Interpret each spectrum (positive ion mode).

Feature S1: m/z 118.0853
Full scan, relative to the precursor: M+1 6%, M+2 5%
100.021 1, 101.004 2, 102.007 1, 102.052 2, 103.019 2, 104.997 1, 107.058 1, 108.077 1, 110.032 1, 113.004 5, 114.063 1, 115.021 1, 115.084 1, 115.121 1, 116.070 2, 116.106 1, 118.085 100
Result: Tentative composition C5H12NO2+. Elutes at 599 s. CE 7.

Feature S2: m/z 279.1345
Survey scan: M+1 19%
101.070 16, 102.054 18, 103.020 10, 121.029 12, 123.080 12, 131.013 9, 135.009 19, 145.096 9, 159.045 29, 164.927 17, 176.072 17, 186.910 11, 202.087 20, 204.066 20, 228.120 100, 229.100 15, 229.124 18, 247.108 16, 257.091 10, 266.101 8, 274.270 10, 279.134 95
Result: Precursor loses CH4O to 247.108. Fragments with one fitting formula: 145.096 C6H13N2O2+, 123.080 C8H11O+, 102.054 C4H8NO2+, 101.070 C4H9N2O+. Elutes at 600 s. CE 20.

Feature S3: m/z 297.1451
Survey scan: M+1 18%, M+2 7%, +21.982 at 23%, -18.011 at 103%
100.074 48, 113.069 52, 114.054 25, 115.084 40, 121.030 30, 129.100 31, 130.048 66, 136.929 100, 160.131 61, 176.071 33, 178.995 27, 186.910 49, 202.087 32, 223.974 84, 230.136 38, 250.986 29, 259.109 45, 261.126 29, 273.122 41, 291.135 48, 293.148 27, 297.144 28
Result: Fragments with one fitting formula: 114.054 C5H8NO2+. Elutes at 600 s. CE 21.

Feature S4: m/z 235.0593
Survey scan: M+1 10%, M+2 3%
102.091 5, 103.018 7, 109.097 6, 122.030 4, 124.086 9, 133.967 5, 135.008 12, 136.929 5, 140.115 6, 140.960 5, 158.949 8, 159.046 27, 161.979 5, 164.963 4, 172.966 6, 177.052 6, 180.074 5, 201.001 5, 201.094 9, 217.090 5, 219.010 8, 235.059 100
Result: Precursor loses C5H8O4 to 103.018. Fragments with one fitting formula: 124.086 C6H10N3+. Elutes at 608 s. CE 16.

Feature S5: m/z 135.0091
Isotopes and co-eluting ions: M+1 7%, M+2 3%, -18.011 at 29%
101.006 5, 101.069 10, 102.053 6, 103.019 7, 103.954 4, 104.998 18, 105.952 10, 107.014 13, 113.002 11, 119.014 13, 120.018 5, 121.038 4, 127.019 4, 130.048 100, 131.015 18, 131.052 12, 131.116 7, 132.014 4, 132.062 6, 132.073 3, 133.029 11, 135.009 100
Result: Precursor loses CO to 107.014, CH2O to 104.998. Elutes at 608 s. CE 8.

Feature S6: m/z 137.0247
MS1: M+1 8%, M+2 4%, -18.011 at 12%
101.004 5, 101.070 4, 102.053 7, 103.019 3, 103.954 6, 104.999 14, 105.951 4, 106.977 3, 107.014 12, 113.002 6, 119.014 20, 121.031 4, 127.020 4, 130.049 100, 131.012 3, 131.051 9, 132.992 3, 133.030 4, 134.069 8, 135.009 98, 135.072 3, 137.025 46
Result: Precursor loses H2O to 119.014, CH2O to 107.014, CH4O to 104.999. Elutes at 609 s. CE 8.5.

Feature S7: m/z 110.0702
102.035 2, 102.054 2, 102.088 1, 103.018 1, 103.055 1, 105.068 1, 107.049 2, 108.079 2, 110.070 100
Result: Composition C5H8N3+; not identified further. May be an in-source fragment. Elutes at 614 s. CE 6.

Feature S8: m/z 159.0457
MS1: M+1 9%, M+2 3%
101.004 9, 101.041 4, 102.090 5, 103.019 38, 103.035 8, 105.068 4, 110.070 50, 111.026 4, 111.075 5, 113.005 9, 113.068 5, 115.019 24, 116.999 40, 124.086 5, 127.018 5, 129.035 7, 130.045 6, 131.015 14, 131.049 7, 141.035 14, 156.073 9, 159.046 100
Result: Tentative composition C7H11O2S+. May be an in-source fragment. Elutes at 616 s. CE 10.

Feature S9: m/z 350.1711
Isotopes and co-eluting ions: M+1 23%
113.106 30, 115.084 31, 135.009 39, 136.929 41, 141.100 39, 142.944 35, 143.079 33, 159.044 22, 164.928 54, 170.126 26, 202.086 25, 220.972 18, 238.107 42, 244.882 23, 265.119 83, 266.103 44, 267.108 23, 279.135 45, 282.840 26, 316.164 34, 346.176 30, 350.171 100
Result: Fragments with one fitting formula: 113.106 C6H13N2+. Elutes at 620 s. CE 26.

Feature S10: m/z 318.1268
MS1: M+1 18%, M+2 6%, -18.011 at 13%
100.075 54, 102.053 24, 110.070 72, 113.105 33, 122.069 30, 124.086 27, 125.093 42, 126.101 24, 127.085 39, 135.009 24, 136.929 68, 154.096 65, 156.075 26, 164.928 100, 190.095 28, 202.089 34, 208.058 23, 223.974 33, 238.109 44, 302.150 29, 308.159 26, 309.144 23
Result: Precursor loses C6H10O5 to 156.075. Fragments with one fitting formula: 156.075 C6H10N3O2+, 154.096 C7H12N3O+, 126.101 C6H12N3+, 124.086 C6H10N3+, 113.105 C6H13N2+, 110.070 C5H8N3+, 102.053 C4H8NO2+. Elutes at 621 s. CE 23.

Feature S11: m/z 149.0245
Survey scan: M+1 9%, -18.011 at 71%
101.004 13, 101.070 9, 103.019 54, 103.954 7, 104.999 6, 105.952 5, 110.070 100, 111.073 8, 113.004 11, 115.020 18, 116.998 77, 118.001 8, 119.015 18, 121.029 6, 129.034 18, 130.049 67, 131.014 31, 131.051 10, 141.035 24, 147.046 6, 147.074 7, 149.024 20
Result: Precursor loses H2O to 131.014, CH2O to 119.015, CH4O to 116.998, CH2O2 to 103.019. Elutes at 621 s. CE 9.

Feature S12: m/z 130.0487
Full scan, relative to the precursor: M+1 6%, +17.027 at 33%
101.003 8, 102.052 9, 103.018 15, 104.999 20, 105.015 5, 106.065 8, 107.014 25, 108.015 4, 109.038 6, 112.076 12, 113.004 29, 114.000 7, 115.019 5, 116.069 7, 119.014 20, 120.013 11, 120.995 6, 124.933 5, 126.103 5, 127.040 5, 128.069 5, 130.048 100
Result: Tentative composition C5H8NO3+. A better scan would help confirm this. Elutes at 632 s. CE 8.

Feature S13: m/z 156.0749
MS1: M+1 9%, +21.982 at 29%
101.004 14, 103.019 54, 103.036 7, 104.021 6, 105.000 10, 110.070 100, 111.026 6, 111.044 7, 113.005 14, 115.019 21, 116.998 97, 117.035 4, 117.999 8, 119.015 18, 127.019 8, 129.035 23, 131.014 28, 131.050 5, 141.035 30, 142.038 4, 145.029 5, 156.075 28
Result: [M+H]+ of C6H9N3O2, probably histidine, NC(Cc1c[nH]cn1)C(=O)O. Some main peaks are unassigned, so the spectrum may be mixed. Elutes at 633 s. CE 10.

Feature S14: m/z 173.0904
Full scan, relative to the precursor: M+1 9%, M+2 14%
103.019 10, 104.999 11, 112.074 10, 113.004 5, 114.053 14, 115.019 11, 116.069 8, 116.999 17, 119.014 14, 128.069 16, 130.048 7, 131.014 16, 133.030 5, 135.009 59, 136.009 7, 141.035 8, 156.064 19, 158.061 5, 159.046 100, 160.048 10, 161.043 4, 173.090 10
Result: Precursor loses NH3 to 156.064, CH3NO to 128.069. Fragments with one fitting formula: 130.048 C5H8NO3+, 116.069 C5H10NO2+. Elutes at 636 s. CE 11.

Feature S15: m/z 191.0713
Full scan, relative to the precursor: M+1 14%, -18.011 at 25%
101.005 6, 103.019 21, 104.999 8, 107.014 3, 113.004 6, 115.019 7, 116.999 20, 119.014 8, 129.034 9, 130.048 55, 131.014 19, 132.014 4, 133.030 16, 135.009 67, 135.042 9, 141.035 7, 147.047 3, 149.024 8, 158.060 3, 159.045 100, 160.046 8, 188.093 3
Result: Probably not a sample metabolite as such: iron adduct ion, FeC7H19O2+. (p = 0.67). Elutes at 640 s. CE 13.

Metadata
Organism: Homo sapiens
MS platform: Agilent 6550 QTOF
Material: follicular fluid
Method: HILIC positive mode
Clinical group: unexplained infertility
This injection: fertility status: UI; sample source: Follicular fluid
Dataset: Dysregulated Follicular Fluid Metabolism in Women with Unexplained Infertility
